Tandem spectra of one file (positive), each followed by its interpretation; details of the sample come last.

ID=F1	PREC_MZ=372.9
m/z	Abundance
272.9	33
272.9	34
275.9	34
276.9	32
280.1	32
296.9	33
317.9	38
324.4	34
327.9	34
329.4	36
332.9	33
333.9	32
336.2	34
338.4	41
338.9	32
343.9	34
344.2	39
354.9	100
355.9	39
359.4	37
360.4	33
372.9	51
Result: Reads as inorganic or metal-containing ion. Retention 2891 s.

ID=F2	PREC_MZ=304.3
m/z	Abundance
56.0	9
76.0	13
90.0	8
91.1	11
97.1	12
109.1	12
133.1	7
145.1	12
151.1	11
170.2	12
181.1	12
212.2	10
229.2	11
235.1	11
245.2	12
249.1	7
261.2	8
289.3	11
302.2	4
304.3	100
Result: Ion formula probably C21H38N+. Retention 2352 s.

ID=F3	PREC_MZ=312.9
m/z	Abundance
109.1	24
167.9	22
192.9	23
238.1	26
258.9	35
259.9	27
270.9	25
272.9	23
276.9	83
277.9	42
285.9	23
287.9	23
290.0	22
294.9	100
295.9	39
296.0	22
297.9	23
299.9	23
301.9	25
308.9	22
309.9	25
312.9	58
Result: Reads as inorganic or metal-containing ion. Retention 2953 s.

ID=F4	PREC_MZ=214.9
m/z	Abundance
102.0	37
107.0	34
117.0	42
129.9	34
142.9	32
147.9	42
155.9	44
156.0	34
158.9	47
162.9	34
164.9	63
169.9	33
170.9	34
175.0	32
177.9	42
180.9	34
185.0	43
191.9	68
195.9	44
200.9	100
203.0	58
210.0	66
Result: Reads as inorganic or metal-containing ion. Retention 2908 s.

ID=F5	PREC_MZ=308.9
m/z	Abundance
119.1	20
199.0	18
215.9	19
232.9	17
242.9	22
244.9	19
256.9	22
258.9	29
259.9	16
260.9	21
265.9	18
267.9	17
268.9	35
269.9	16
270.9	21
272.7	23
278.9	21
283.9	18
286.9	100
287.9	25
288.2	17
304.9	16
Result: Reads as inorganic or metal-containing ion. Retention 2880 s.

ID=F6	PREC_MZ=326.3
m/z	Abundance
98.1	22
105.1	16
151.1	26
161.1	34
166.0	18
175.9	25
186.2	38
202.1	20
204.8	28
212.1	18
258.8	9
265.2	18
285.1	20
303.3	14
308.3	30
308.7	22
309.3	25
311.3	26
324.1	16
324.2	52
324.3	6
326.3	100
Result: Ion formula probably C20H40NO2+. This scan alone may not settle the call. Retention 2374 s.

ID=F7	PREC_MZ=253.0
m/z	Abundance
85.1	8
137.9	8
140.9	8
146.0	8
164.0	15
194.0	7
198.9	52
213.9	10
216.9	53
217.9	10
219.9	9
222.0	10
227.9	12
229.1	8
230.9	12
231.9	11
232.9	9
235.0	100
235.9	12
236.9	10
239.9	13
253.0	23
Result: Reads as inorganic or metal-containing ion. Retention 2946 s.

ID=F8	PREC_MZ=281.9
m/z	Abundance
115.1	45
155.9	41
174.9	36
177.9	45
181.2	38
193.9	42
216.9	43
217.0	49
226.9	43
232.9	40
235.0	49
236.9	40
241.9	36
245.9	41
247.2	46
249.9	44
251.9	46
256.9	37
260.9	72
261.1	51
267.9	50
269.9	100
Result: Reads as inorganic or metal-containing ion. Retention 2931 s.

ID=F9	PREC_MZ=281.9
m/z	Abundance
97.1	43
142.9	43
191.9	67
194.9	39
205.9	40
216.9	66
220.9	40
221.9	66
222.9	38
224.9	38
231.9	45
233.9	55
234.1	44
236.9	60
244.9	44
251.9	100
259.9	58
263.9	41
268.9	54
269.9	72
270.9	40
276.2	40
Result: Reads as inorganic or metal-containing ion. Retention 2927 s.

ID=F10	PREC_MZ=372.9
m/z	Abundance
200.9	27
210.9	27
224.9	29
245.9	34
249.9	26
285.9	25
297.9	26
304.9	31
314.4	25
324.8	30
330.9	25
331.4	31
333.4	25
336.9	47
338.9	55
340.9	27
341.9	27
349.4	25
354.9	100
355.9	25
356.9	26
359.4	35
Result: Reads as inorganic or metal-containing ion. Retention 2946 s.

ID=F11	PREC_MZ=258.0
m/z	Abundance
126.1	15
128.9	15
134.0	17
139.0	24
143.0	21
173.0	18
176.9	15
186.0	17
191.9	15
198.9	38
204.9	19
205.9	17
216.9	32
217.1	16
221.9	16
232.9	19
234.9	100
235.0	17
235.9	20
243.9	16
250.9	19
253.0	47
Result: Reads as inorganic or metal-containing ion. Retention 2943 s.

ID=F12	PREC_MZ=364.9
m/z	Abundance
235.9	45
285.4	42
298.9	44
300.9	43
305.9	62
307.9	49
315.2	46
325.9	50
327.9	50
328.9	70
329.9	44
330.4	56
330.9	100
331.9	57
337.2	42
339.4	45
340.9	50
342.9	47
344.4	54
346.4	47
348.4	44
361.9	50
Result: Reads as inorganic or metal-containing ion. Retention 2950 s.

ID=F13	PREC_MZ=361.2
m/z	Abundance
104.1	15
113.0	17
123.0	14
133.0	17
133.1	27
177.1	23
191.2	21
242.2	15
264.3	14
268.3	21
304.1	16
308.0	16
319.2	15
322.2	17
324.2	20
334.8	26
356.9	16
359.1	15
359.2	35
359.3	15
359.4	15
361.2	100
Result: Ion formula probably C22H33O4+. This scan alone may not settle the call. Retention 2240 s.

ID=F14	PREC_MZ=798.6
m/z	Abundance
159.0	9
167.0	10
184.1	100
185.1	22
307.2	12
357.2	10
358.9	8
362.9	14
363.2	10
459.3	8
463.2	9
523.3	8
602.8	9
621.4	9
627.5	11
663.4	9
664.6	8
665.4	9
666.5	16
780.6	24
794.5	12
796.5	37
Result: Likely formula C44H80NO9P ([M+H]+, ion C44H81NO9P+). Class: Glycerophospholipids. Retention 2787 s.

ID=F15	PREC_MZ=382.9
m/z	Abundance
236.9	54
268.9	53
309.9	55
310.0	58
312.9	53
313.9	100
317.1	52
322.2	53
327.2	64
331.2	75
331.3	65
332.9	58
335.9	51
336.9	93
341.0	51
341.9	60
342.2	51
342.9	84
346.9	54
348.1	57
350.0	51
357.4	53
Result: Reads as inorganic or metal-containing ion. Retention 2876 s.

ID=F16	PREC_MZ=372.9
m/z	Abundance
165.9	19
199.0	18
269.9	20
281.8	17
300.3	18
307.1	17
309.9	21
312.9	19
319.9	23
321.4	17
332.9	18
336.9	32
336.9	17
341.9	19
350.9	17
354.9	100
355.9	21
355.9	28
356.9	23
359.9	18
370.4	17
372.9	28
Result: Reads as inorganic or metal-containing ion. Retention 2951 s.

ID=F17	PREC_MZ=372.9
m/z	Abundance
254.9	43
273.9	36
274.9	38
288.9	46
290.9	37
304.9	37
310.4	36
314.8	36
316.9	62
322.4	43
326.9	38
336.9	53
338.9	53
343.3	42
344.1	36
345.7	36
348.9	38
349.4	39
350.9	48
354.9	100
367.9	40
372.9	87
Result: Reads as inorganic or metal-containing ion. Retention 2905 s.

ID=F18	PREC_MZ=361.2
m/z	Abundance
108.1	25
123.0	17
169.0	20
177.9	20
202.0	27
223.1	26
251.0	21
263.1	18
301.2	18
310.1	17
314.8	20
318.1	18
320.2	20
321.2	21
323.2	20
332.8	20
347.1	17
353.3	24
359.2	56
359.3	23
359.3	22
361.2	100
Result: Ion formula probably C22H33O4+. Retention 2241 s.

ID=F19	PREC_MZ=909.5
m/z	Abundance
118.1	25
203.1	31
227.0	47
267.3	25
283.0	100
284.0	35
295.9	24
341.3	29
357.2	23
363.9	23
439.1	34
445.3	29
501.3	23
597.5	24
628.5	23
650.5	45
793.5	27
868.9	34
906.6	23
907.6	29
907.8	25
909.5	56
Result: A weak lead: PI 38:4, C47H83O13P, [M+Na]+. Retention 2748 s.

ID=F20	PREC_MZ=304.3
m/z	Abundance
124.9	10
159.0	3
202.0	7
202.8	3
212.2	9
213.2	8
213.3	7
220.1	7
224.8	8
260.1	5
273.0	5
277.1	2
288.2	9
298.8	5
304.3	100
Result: Composition C21H38N+; not identified further. This scan alone may not settle the call. Retention 2773 s.

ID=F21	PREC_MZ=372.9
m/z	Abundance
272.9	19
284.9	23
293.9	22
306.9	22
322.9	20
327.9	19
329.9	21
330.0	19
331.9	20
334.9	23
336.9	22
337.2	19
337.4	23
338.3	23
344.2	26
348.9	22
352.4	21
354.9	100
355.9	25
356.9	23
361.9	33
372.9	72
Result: Reads as inorganic or metal-containing ion. Retention 2904 s.

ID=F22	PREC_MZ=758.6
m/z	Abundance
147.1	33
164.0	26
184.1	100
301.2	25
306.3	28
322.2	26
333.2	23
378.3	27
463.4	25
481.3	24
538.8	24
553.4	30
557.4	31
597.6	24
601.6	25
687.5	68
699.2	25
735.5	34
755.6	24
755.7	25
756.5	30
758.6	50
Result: A weak lead: PC 34:2, C42H81NO8P, [M]+. Retention 2677 s.

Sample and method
Instrument: maXis
Sample metadata: dose: 10 mg per 100 uL; material: plant feed; run type: medium control
Data set: Autism MIA mouse model 20140808
Keywords: proteomics
